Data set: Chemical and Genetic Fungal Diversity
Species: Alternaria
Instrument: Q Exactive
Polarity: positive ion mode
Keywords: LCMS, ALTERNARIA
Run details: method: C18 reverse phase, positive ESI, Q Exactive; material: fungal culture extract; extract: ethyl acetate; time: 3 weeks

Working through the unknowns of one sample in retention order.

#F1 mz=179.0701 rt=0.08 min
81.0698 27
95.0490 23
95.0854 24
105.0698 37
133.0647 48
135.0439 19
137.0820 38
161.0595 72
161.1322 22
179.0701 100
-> Ion C10H11O3+, likely [M+H]+ of C10H10O3; structure open.
Fragment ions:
  179.0701 precursor
  161.0595 C10H9O2+ loss of H2O
  135.0439 C8H7O2+ loss of C2H4O
  133.0647 C9H9O+ loss of CH2O2
  105.0698 C8H9+ loss of C2H2O3
  95.0854 C7H11+ loss of C3O3
  95.0490 C6H7O+ loss of C4H4O2
  81.0698 C6H9+ loss of C4H2O3

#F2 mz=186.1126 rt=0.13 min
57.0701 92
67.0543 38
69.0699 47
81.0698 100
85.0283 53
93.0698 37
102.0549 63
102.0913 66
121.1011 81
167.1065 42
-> Tentative composition C9H16NO3+. A better scan would help confirm this.
Fragment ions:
  102.0913 C5H12NO+ loss of C4H4O2
  102.0549 C4H8NO2+ loss of C5H8O
  93.0698 C7H9+ loss of C2H7NO3
  85.0283 C4H5O2+
  81.0698 C6H9+
  69.0699 C5H9+
  67.0543 C5H7+
  57.0701 C4H9+

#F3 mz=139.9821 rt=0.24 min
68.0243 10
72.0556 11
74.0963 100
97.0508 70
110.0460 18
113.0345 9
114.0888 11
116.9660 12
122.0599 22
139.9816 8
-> Likely inorganic or metal-containing ion. A better scan would help confirm this.

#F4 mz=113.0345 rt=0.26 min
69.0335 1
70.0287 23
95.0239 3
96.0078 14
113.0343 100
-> [M+H]+ of C4H4N2O2, probably Uracil, O=c1cc[nH]c(=O)[nH]1.
Fragment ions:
  113.0343 precursor
  96.0078 C4H2NO2+ loss of NH3
  95.0239 C4H3N2O+ loss of H2O
  70.0287 C3H4NO+ loss of HNCO
Candidates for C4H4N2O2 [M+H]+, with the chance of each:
  80% Uracil, O=c1cc[nH]c(=O)[nH]1
  20% other

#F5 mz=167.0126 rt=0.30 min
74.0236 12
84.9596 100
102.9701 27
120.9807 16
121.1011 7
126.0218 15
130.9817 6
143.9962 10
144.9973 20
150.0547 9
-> Likely inorganic or metal-containing ion. A better scan would help confirm this.

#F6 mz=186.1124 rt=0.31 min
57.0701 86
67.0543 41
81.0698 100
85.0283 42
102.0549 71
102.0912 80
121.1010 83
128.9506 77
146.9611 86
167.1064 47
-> Ion C9H16NO3+, likely [M+H]+ of C9H15NO3; structure open.
Fragment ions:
  102.0912 C5H12NO+ loss of C4H4O2
  102.0549 C4H8NO2+ loss of C5H8O
  85.0283 C4H5O2+
  81.0698 C6H9+
  67.0543 C5H7+
  57.0701 C4H9+
Candidates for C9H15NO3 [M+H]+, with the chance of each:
  7% CC(=O)CC(=O)NC(=O)CC(C)C (in silico)
  6% 2-methyl-N-(3-oxobutanoyl)butanamide, CCC(C)C(=O)NC(=O)CC(C)=O
  4% N-(3-oxobutanoyl)pentanamide, CCCCC(=O)NC(=O)CC(C)=O
  83% other

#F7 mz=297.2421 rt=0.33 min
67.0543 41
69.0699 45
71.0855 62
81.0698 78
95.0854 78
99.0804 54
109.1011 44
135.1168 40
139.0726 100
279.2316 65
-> Composition C18H33O3+; not identified further.
Fragment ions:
  279.2316 C18H31O2+ loss of H2O
  135.1168 C10H15+
  109.1011 C8H13+
  99.0804 C6H11O+
  95.0854 C7H11+
  81.0698 C6H9+
  71.0855 C5H11+
  69.0699 C5H9+
  67.0543 C5H7+

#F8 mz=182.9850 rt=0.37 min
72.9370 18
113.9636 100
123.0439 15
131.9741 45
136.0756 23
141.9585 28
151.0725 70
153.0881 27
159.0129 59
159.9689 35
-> Reads as iron adduct ion (FeC5H7N2O2+).

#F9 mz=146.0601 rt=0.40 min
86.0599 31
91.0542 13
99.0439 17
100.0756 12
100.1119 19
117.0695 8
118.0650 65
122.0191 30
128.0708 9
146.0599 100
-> Tentative composition C9H8NO+.

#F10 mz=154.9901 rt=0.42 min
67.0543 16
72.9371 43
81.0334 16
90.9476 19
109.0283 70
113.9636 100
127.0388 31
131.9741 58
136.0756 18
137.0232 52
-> Reads as iron adduct ion (FeC4H7N2O+).

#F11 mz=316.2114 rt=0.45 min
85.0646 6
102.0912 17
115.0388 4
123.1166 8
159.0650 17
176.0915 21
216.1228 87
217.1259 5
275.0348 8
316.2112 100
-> Tentatively COC(=O)CCC(=O)OCCN1C(C)(C)CC(O)CC1(C)C (C16H29NO5, [M+H]+).
Fragment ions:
  316.2112 precursor
  216.1228 C10H18NO4+
  176.0915 C7H14NO4+
  159.0650 C7H11O4+
  123.1166 C9H15+
  115.0388 C5H7O3+
  102.0912 C5H12NO+
  85.0646 C5H9O+
Candidates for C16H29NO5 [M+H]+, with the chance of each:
  65% COC(=O)CCC(=O)OCCN1C(C)(C)CC(O)CC1(C)C
  6% C=C(CC(=O)OC)OOCCN1C(C)(C)CC(O)CC1(C)C
  3% COC(=O)CCC(=O)OCCN1C(C)(C)CCC(O)C1(C)C
  26% other

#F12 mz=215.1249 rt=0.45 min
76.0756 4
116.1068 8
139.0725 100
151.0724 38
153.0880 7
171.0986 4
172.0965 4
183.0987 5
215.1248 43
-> Tentatively 2-N,4-N-bis(methoxymethyl)-1,3,5-triazine-2,4,6-triamine, COCNc1nc(N)nc(NCOC)n1 (C7H14N6O2, [M+H]+).
Fragment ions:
  215.1248 precursor
  183.0987 C6H11N6O+ loss of CH4O
  76.0756 C3H10NO+
Candidates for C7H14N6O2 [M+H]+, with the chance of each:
  67% 2-N,4-N-bis(methoxymethyl)-1,3,5-triazine-2,4,6-triamine, COCNc1nc(N)nc(NCOC)n1
  10% 2-N,2-N-bis(methoxymethyl)-1,3,5-triazine-2,4,6-triamine, COCN(COC)c1nc(N)nc(N)n1
  23% other

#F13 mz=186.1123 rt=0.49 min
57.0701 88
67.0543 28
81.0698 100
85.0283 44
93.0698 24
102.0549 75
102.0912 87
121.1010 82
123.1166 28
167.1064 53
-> Ion C9H16NO3+, likely [M+H]+ of C9H15NO3; structure open.
Fragment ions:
  102.0912 C5H12NO+ loss of C4H4O2
  102.0549 C4H8NO2+ loss of C5H8O
  93.0698 C7H9+ loss of C2H7NO3
  85.0283 C4H5O2+
  81.0698 C6H9+
  67.0543 C5H7+
  57.0701 C4H9+
Candidates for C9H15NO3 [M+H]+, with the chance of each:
  7% CC(=O)CC(=O)NC(=O)CC(C)C (in silico)
  6% 2-methyl-N-(3-oxobutanoyl)butanamide, CCC(C)C(=O)NC(=O)CC(C)=O
  4% N-(3-oxobutanoyl)pentanamide, CCCCC(=O)NC(=O)CC(C)=O
  83% other

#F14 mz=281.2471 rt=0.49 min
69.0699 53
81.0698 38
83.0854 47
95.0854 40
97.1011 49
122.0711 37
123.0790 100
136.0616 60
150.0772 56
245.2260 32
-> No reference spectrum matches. Formula: undetermined. Mass differences fit 2 H2O to 245.2260. Fragments with one fitting formula: 97.1011 C7H13+, 95.0854 C7H11+, 83.0854 C6H11+, 81.0698 C6H9+, 69.0699 C5H9+.

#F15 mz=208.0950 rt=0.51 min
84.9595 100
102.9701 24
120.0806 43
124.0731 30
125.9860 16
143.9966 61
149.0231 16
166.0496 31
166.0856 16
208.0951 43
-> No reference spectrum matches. Formula: undetermined. Mass differences fit C2H2O to 166.0856. Fragments with one fitting formula: 120.0806 C8H10N+. Possible markers: 120.0806 (phenylalanine immonium).
